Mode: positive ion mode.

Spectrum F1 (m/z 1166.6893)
strong (>30%): 1053.599 1054.600 1166.687 [C54H97N9NaO17+ (precursor)]
medium (5-30%): 641.339 754.426 1055.601 1122.642 [C53H93N7NaO17+ loss of CH4N2] 1123.654 1148.658
weak (<5%): 755.421
Annotation: Ion formula probably C54H97N9NaO17+. RT = 2.2 min

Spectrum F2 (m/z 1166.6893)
strong (>30%): 1053.598 1054.605 1166.686 [C54H97N9NaO17+ (precursor)]
medium (5-30%): 641.349 754.417 807.462 1035.579 1055.608 1148.664 [C54H95N9NaO16+ loss of H2O]
weak (<5%): 1023.574
Annotation: Ion formula probably C54H97N9NaO17+. RT = 2.2 min

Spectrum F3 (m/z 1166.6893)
strong (>30%): 1053.604 1054.603 1166.686 [C54H97N9NaO17+ (precursor)]
medium (5-30%): 641.339 754.428 920.589 1009.556 1035.589 1055.606 1148.664 [C54H95N9NaO16+ loss of H2O]
Annotation: Ion formula probably C54H97N9NaO17+. RT = 2.2 min

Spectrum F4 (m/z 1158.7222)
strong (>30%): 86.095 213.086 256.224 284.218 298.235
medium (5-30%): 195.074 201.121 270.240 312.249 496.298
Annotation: Fragments with one fitting formula: 86.095 C5H12N+. Possible markers: 86.095 (leucine or isoleucine immonium). RT = 2.2 min

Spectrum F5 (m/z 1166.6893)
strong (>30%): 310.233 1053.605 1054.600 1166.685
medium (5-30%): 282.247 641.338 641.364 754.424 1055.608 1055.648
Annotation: Ion formula probably C54H97N9NaO17+. A better scan would help confirm this. RT = 2.2 min

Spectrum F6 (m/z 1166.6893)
strong (>30%): 86.096 [C5H12N+] 282.240 310.234 522.313 1053.597 1054.599 1166.679 [C54H97N9NaO17+ (precursor)]
medium (5-30%): 201.119 213.083 439.274
Annotation: Ion formula probably C54H97N9NaO17+. A better scan would help confirm this. RT = 2.2 min

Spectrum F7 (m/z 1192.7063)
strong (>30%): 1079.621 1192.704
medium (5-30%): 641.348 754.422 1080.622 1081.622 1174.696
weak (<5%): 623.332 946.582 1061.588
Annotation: Mass differences fit H2O to 1174.696. RT = 2.2 min

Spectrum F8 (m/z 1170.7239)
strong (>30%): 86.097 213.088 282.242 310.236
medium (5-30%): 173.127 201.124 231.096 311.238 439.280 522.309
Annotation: Fragments with one fitting formula: 86.097 C5H12N+. Possible markers: 86.097 (leucine or isoleucine immonium). RT = 2.2 min

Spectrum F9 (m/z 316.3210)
strong (>30%): 57.069 [C4H9+] 70.066 [C4H8N+]
medium (5-30%): 55.039 55.053 [C4H7+] 56.047 58.072 68.048 [C4H6N+] 97.030 114.875 227.063
Annotation: [M+H]+ of C19H41NO2; a weak lead is 2-[2-hydroxyethyl(pentadecyl)amino]ethanol, CCCCCCCCCCCCCCCN(CCO)CCO or something close to it. Likely class: Organonitrogen compounds. RT = 2.2 min.
Possible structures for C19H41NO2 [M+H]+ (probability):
2-[2-hydroxyethyl(pentadecyl)amino]ethanol, CCCCCCCCCCCCCCCN(CCO)CCO, p=54%
other, p=46%

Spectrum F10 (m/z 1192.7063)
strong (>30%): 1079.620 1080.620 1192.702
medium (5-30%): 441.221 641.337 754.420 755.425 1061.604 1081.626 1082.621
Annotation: Not annotated. RT = 2.2 min

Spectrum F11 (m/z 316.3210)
strong (>30%): 57.069 [C4H9+] 70.065 [C4H8N+]
medium (5-30%): 53.040 55.053 [C4H7+] 58.075 68.051 71.064 79.051 83.951 88.074 [C4H10NO+]
Annotation: [M+H]+ of C19H41NO2; a weak lead is 2-[2-hydroxyethyl(pentadecyl)amino]ethanol, CCCCCCCCCCCCCCCN(CCO)CCO or something close to it. Likely class: Organonitrogen compounds. A better scan would help confirm this. RT = 2.2 min.
Possible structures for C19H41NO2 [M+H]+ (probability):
2-[2-hydroxyethyl(pentadecyl)amino]ethanol, CCCCCCCCCCCCCCCN(CCO)CCO, p=51%
other, p=49%

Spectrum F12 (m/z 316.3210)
strong (>30%): 55.041 57.069 [C4H9+] 70.064 [C4H8N+]
medium (5-30%): 55.053 [C4H7+] 56.057 58.072 60.043 [C2H6NO+] 69.067 162.034 174.002
Annotation: [M+H]+ of C19H41NO2; a weak lead is 2-[2-hydroxyethyl(pentadecyl)amino]ethanol, CCCCCCCCCCCCCCCN(CCO)CCO or something close to it. Likely class: Organonitrogen compounds. RT = 2.2 min.
Possible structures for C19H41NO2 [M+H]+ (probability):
2-[2-hydroxyethyl(pentadecyl)amino]ethanol, CCCCCCCCCCCCCCCN(CCO)CCO, p=53%
other, p=47%

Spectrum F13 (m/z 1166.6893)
strong (>30%): 1053.594 1054.597 1166.678 [C54H97N9NaO17+ (precursor)]
medium (5-30%): 86.097 [C5H12N+] 642.351 754.418 755.426 1009.563 1055.586 1148.668 [C54H95N9NaO16+ loss of H2O]
Annotation: Ion formula probably C54H97N9NaO17+. A better scan would help confirm this. RT = 2.3 min

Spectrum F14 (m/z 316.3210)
strong (>30%): 55.052 57.069 [C4H9+] 70.065
medium (5-30%): 55.041 56.056 66.049 88.072 89.081 106.088 172.025
Annotation: Ion formula C19H42NO2+; adduct and structure open. A better scan would help confirm this. RT = 2.3 min

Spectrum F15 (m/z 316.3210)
strong (>30%): 57.069 [C4H9+] 70.064 [C4H8N+]
medium (5-30%): 55.054 [C4H7+] 60.043 [C2H6NO+] 68.052 71.066 88.074 [C4H10NO+] 106.087 [C4H12NO2+] 127.051 155.043
Annotation: [M+H]+ of C19H41NO2; a weak lead is 2-[2-hydroxyethyl(pentadecyl)amino]ethanol, CCCCCCCCCCCCCCCN(CCO)CCO or something close to it. Likely class: Organonitrogen compounds. RT = 2.3 min.
Possible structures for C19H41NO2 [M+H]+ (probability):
2-[2-hydroxyethyl(pentadecyl)amino]ethanol, CCCCCCCCCCCCCCCN(CCO)CCO, p=55%
other, p=45%

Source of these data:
Organism: Antarctic bacteria
Acquired on: Agilent QTOF
Preparation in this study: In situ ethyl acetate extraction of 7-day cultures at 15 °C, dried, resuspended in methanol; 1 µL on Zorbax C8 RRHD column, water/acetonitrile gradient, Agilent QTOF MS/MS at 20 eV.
Medium: IMA
Data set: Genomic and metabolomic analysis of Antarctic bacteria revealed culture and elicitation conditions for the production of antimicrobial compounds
Tags: Metabolome, Antarctic, Bacteria
MassIVE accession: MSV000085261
